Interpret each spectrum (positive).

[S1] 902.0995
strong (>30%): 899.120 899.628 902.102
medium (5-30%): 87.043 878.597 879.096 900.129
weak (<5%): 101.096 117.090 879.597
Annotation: Fragments with one fitting formula: 101.096 C6H13O+, 87.043 C4H7O2+. Retention time: 9.5 min.

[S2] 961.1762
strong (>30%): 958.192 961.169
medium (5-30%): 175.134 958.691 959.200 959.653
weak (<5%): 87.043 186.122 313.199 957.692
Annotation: Fragments with one fitting formula: 87.043 C4H7O2+. Retention time: 9.7 min.

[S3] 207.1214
strong (>30%): 148.087 [C8H10N3+ (loss of C2H5NO)] 165.114 [C8H13N4+ (loss of C2H2O)] 207.125 [C10H15N4O+ (precursor)]
medium (5-30%): 83.060 [C4H7N2+] 124.087 [C6H10N3+ (loss of C4H5NO)] 166.097 [C8H12N3O+ (loss of C2H3N)]
weak (<5%): 84.044 125.070 148.148 167.100
Annotation: C10H15N4O+; most likely C10H14N4O as [M+H]+. No structure assigned. Retention time: 9.5 min.

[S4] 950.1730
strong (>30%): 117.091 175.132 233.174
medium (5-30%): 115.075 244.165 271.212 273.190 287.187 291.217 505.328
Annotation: Fragments with one fitting formula: 117.091 C6H13O2+. Retention time: 9.7 min.

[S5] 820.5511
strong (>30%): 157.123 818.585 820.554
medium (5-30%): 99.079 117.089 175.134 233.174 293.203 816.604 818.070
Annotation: Fragments with one fitting formula: 157.123 C9H17O2+. Retention time: 9.6 min.

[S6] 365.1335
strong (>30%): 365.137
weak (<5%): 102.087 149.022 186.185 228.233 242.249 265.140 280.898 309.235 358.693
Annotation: Tentative composition C20H22NaO5+. A better scan would help confirm this. Retention time: 9.4 min.

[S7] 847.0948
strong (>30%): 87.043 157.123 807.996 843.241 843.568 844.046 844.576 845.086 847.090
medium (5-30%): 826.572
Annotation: Fragments with one fitting formula: 87.043 C4H7O2+. Retention time: 9.8 min.

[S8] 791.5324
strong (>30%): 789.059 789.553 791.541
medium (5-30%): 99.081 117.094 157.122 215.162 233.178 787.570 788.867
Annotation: Fragments with one fitting formula: 157.122 C9H17O2+, 99.081 C6H11O+. Retention time: 9.4 min.

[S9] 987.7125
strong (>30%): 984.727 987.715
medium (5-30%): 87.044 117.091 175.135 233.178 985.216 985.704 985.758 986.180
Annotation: Fragments with one fitting formula: 87.044 C4H7O2+. Retention time: 9.9 min.

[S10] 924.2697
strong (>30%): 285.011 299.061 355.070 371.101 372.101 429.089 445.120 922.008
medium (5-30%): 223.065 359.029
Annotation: Reads as siloxane background ion. Retention time: 9.9 min.

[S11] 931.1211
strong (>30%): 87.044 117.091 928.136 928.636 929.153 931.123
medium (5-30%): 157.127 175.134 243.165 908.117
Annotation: Fragments with one fitting formula: 117.091 C6H13O2+, 87.044 C4H7O2+. Retention time: 9.6 min.

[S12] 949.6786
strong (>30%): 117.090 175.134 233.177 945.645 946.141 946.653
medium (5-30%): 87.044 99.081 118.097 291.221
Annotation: Fragments with one fitting formula: 99.081 C6H11O+, 87.044 C4H7O2+. Retention time: 9.7 min.

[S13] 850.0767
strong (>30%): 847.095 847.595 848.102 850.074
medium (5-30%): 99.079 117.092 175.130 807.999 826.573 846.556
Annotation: Fragments with one fitting formula: 117.092 C6H13O2+. Retention time: 9.8 min.

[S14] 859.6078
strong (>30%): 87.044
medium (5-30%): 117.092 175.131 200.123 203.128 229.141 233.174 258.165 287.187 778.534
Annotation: Fragments with one fitting formula: 117.092 C6H13O2+, 87.044 C4H7O2+. Retention time: 9.3 min.

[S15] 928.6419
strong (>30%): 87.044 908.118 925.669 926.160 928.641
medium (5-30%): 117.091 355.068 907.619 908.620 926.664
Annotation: Fragments with one fitting formula: 87.044 C4H7O2+. Retention time: 9.6 min.

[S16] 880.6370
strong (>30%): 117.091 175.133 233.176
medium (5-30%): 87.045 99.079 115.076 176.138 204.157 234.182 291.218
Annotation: Fragments with one fitting formula: 115.076 C6H11O2+. Retention time: 9.3 min.

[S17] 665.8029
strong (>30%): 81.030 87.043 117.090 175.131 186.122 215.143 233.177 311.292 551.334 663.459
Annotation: Reads as inorganic or metal-containing ion. A better scan would help confirm this. Retention time: 9.9 min.

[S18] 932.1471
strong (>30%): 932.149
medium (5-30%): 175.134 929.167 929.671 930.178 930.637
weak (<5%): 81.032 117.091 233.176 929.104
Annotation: Fragments with one fitting formula: 117.091 C6H13O2+. Retention time: 9.5 min.

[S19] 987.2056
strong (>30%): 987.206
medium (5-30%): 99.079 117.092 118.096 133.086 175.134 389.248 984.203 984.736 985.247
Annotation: Fragments with one fitting formula: 133.086 C6H13O3+. Retention time: 9.9 min.

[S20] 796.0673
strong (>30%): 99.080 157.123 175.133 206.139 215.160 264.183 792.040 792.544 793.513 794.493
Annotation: Fragments with one fitting formula: 157.123 C9H17O2+. Retention time: 9.4 min.

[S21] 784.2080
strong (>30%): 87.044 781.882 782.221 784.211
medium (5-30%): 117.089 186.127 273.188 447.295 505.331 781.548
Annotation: Fragments with one fitting formula: 87.044 C4H7O2+. Retention time: 9.9 min.

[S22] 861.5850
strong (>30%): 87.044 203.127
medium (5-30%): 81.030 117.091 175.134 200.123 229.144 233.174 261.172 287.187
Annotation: Fragments with one fitting formula: 117.091 C6H13O2+, 87.044 C4H7O2+. Retention time: 9.3 min.

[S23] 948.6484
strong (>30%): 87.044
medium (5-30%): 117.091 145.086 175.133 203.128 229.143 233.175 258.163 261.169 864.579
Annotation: Fragments with one fitting formula: 145.086 C7H13O3+, 87.044 C4H7O2+. Retention time: 9.8 min.

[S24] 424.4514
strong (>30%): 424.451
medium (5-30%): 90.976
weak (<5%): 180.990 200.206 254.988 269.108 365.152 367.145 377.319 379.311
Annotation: Tentative composition C28H58NO+. A better scan would help confirm this. Retention time: 9.9 min.

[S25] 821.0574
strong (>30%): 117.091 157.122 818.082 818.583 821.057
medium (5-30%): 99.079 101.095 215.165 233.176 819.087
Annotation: Fragments with one fitting formula: 157.122 C9H17O2+, 117.091 C6H13O2+. Retention time: 9.6 min.

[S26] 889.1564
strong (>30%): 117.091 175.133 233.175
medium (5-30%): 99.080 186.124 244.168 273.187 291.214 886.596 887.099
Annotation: Fragments with one fitting formula: 117.091 C6H13O2+. Retention time: 9.3 min.

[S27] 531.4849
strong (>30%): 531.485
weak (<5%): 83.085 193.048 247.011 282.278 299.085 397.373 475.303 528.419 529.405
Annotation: Ion formula C32H64N2NaO2+; adduct and structure open. This ion alone may not settle the call. Retention time: 9.7 min.

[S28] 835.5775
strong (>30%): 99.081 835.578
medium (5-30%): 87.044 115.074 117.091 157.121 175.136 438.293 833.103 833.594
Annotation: Fragments with one fitting formula: 117.091 C6H13O2+, 99.081 C6H11O+, 87.044 C4H7O2+. Retention time: 9.6 min.

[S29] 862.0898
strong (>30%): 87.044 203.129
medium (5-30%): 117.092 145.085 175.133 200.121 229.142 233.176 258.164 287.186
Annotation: Fragments with one fitting formula: 87.044 C4H7O2+. Retention time: 9.3 min.

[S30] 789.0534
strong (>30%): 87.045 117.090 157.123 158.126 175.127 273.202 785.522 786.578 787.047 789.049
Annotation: Fragments with one fitting formula: 87.045 C4H7O2+. Retention time: 9.4 min.

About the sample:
Acquired on: maXis
Sample: run type: blank
Data set: Danone fermentation study
